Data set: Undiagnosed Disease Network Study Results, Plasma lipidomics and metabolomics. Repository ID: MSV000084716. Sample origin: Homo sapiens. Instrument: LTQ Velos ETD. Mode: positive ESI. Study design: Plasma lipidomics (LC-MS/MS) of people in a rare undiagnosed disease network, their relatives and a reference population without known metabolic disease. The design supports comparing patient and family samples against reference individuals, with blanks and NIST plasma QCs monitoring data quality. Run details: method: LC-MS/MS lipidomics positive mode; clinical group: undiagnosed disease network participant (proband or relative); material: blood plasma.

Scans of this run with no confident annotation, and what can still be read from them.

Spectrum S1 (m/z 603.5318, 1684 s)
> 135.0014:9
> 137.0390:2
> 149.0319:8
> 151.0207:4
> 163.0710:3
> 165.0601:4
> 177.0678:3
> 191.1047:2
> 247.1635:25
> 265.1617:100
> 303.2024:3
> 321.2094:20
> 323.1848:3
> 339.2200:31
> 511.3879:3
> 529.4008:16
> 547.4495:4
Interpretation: Ion formula C39H71O4+; adduct and structure open. This scan alone may not settle the call. Much of the strong signal is not assigned to this ion.

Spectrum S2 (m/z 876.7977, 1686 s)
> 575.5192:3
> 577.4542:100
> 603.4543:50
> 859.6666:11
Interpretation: Ion formula C55H106NO6+; adduct and structure open. This scan alone may not settle the call. Much of the strong signal is not assigned to this ion.

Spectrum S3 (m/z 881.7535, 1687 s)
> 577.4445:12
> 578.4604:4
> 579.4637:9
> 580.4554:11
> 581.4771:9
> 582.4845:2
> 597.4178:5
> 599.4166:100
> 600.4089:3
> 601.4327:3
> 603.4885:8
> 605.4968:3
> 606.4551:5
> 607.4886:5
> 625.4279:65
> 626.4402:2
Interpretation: Ion formula C55H102NaO6+; adduct and structure open. This scan alone may not settle the call. Much of the strong signal is not assigned to this ion.

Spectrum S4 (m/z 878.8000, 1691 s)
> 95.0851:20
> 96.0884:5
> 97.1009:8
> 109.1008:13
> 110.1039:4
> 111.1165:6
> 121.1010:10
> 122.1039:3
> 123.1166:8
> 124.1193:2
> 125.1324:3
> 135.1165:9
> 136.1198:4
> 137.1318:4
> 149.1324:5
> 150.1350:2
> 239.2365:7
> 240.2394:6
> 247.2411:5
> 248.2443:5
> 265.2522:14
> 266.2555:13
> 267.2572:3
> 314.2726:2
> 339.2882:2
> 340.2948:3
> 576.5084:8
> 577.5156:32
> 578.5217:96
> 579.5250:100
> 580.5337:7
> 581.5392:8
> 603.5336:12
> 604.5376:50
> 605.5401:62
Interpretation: Small ions: 135.1165 C10H15+, 121.1010 C9H13+, 109.1008 C8H13+, 97.1009 C7H13+, 95.0851 C7H11+. No formula scored well. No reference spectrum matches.

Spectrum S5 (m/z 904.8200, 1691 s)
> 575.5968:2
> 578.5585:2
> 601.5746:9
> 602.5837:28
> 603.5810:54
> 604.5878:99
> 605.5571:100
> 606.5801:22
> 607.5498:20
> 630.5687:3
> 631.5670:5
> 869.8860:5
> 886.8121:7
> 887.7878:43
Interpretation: Tentative composition C57H108NO6+. What was isolated is the M+2 isotope of that ion.

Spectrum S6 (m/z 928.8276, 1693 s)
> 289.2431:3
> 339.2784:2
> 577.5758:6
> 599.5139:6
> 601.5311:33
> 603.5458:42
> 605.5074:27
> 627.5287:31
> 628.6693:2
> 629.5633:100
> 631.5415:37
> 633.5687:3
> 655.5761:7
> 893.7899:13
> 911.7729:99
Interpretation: Neutral losses: H2O + NH3 to 893.7899. Tentative composition C59H110NO6+.

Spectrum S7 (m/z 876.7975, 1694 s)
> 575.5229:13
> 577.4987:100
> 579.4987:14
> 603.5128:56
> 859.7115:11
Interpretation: Tentative composition C55H106NO6+. Much of the strong signal is not assigned to this ion.

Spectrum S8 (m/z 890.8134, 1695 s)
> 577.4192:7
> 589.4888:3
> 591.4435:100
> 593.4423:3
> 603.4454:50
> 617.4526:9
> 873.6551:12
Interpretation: Ion formula C56H108NO6+; adduct and structure open. This scan alone may not settle the call. Much of the strong signal is not assigned to this ion.

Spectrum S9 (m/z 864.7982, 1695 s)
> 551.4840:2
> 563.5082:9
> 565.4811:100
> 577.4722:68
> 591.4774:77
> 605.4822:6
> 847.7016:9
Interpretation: Ion formula C54H106NO6+; adduct and structure open. This scan alone may not settle the call. Much of the strong signal is not assigned to this ion.

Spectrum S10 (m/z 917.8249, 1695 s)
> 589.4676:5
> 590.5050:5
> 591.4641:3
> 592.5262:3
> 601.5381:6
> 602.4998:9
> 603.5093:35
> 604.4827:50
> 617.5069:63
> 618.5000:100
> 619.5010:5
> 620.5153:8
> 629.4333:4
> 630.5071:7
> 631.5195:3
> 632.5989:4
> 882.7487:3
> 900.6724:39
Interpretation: Tentative composition C57H109N2O6+. This ion alone may not settle the call.

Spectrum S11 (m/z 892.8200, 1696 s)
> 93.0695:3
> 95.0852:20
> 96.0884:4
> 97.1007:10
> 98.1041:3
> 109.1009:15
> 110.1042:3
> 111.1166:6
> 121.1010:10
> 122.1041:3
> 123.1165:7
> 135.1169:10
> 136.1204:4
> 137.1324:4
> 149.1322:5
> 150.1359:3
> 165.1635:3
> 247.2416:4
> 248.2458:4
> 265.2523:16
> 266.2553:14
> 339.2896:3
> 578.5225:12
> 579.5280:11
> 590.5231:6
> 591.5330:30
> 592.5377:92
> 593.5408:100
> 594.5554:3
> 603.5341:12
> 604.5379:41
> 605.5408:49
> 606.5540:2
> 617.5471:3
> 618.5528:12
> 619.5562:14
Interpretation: Tentative composition C56H108NO6+. What was isolated is the M+2 isotope of that ion.

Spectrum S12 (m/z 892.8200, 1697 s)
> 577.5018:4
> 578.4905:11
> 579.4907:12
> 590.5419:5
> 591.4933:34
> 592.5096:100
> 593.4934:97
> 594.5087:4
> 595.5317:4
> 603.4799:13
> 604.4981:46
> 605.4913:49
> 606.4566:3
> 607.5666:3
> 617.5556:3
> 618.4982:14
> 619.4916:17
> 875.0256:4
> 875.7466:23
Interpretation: Tentative composition C56H108NO6+. What was isolated is the M+2 isotope of that ion.

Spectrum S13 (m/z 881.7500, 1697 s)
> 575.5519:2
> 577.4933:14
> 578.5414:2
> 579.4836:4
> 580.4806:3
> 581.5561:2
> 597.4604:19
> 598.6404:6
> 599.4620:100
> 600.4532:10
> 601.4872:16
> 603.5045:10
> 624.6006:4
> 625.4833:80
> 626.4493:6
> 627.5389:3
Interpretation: Ion formula C55H102NaO6+; adduct and structure open. This scan alone may not settle the call.

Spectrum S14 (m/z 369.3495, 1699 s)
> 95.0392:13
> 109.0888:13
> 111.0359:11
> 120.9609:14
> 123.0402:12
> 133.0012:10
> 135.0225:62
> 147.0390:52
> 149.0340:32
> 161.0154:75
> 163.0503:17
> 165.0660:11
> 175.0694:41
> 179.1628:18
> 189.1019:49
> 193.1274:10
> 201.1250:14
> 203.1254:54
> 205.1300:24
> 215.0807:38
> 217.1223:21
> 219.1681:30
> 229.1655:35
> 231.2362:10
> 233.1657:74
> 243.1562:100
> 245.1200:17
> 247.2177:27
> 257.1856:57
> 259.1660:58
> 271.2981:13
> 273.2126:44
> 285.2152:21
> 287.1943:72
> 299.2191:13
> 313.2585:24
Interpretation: Ion formula C27H45+; adduct and structure open. This scan alone may not settle the call. Much of the strong signal is not assigned to this ion.

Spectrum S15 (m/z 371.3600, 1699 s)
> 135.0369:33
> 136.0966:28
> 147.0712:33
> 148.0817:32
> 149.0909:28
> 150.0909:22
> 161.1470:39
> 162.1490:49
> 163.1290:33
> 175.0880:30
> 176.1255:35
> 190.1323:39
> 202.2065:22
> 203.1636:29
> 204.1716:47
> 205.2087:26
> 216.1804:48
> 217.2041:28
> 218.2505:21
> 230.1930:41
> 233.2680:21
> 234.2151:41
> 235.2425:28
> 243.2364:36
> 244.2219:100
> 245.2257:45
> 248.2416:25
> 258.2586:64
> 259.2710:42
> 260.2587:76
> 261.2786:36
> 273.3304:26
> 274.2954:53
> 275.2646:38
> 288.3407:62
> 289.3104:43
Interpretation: Small ions: 162.1490 C8H20NO2+, 150.0909 C9H12NO+, 136.0966 C5H14NO3+. No formula scored well. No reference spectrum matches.
